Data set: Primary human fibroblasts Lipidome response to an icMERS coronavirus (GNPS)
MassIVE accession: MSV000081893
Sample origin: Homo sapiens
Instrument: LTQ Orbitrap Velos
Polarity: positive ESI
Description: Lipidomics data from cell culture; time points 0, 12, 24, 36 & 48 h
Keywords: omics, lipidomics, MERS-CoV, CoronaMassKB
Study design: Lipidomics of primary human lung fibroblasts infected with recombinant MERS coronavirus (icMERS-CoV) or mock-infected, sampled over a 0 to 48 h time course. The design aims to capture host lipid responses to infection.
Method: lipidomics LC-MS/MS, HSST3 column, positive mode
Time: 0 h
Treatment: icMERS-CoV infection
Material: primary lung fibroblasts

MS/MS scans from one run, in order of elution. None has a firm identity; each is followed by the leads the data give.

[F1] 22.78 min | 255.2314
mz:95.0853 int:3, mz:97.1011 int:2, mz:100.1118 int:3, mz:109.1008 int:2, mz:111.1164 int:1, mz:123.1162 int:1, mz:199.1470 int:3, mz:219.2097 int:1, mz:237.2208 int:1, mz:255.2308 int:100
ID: The ion is C16H31O2+.

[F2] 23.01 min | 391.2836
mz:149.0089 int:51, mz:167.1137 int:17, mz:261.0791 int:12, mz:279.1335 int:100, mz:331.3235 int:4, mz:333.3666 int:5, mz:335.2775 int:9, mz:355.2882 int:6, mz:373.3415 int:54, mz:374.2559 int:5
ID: Tentative composition C24H39O4+. A better scan would help confirm this. Much of the strong signal is not assigned to this ion.

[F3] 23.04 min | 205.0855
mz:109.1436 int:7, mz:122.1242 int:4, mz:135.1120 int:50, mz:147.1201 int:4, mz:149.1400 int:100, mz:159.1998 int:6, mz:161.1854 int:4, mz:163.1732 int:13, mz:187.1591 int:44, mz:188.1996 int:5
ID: The ion is C12H13O3+. A better scan would help confirm this. Much of the strong signal is not assigned to this ion.

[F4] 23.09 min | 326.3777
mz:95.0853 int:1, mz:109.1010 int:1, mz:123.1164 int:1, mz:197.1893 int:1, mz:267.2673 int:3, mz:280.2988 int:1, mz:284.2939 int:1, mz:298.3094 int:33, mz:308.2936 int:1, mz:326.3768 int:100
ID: Tentative composition C22H48N+. A better scan would help confirm this.

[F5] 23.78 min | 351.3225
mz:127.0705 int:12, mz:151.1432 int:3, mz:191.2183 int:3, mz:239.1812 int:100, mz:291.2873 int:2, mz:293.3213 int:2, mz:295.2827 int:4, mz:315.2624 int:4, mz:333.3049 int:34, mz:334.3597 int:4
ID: Tentative composition C19H39N6+. A better scan would help confirm this. Much of the strong signal is not assigned to this ion.

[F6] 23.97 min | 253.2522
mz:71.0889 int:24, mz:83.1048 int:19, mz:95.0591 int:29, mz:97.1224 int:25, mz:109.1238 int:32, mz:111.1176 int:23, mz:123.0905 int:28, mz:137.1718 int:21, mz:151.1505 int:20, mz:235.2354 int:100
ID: The ion is C17H33O+. A better scan would help confirm this. Much of the strong signal is not assigned to this ion.

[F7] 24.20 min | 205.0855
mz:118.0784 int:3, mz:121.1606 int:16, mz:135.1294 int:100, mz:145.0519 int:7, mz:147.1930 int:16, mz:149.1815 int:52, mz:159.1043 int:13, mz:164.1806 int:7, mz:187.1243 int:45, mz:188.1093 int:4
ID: The ion is C12H13O3+. A better scan would help confirm this. Much of the strong signal is not assigned to this ion.

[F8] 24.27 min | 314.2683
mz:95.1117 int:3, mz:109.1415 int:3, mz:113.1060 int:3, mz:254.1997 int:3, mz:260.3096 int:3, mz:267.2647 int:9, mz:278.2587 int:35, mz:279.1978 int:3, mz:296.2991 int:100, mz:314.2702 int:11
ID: Tentative composition C18H36NO3+. A better scan would help confirm this. Much of the strong signal is not assigned to this ion.

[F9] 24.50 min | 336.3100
mz:112.0616 int:100, mz:224.1862 int:63 C11H22N5+, mz:336.3111 int:74 C19H38N5+ precursor
ID: Tentatively CC(C)(C)CC(C)(C)Nc1ncnc(NC(C)(C)CC(C)(C)C)n1 (C19H37N5, [M+H]+). Class: Triazines. Estimated probability 0.51.
Possible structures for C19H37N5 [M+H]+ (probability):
- CC(C)(C)CC(C)(C)Nc1ncnc(NC(C)(C)CC(C)(C)C)n1: 51%
- 2-N,4-N-bis(2-ethylhexyl)-1,3,5-triazine-2,4-diamine, CCCCC(CC)CNc1ncnc(NCC(CC)CCCC)n1: 6%
- CCC(C)(C)C(C)(C)Nc1ncnc(NC(C)(C)C(C)(C)CC)n1: 3%
- not listed: 40%

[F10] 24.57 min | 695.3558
mz:102.1275 int:100 C6H16N+, mz:133.0855 int:9, mz:184.0727 int:21 C5H15NO4P+, mz:283.2587 int:3, mz:307.2616 int:14 C20H35O2+, mz:308.2655 int:17, mz:311.2931 int:14 C20H39O2+, mz:369.1827 int:5, mz:639.2933 int:3, mz:665.3621 int:3
ID: Tentative composition C35H57N2O8P2+. This ion alone may not settle the call. Estimated probability 0.52.

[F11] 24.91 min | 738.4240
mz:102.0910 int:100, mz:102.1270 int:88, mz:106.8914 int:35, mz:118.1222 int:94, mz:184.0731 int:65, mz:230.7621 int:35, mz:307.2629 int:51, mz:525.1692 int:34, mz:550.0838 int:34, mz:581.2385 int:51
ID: Candidate ion formulas, none certain: C35H64NO15+ (score 0.19, explains 45%). Low-mass fragments fit 118.1222 C6H16NO+, 102.1270 C6H16N+.

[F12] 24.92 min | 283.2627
mz:95.0853 int:7 C7H11+, mz:97.1009 int:7 C7H13+, mz:109.1009 int:6 C8H13+, mz:111.1164 int:4 C8H15+, mz:121.1008 int:4 C9H13+, mz:123.1164 int:4 C9H15+, mz:129.0695 int:5, mz:227.0460 int:20, mz:265.2515 int:4 C18H33O+, mz:283.2621 int:100 C18H35O2+ precursor
ID: Likely formula C18H34O2 ([M+H]+, ion C18H35O2+). Estimated probability 0.75.

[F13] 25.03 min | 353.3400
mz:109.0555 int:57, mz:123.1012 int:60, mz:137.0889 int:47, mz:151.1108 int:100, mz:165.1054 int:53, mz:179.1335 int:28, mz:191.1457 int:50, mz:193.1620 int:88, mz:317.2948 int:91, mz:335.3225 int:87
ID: The ion is C23H45O2+. A better scan would help confirm this. Much of the strong signal is not assigned to this ion.

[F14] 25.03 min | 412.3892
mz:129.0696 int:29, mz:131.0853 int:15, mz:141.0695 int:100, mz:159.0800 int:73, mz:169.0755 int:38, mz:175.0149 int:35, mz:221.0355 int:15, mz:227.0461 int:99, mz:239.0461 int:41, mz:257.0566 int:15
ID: Low-mass fragments fit 141.0695 C11H9+, 131.0853 C10H11+, 129.0696 C10H9+.

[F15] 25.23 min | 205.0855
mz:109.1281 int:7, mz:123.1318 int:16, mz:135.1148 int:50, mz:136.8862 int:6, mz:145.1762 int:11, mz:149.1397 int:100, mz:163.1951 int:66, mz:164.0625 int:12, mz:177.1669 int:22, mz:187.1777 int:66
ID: The ion is C12H13O3+. A better scan would help confirm this. Much of the strong signal is not assigned to this ion.
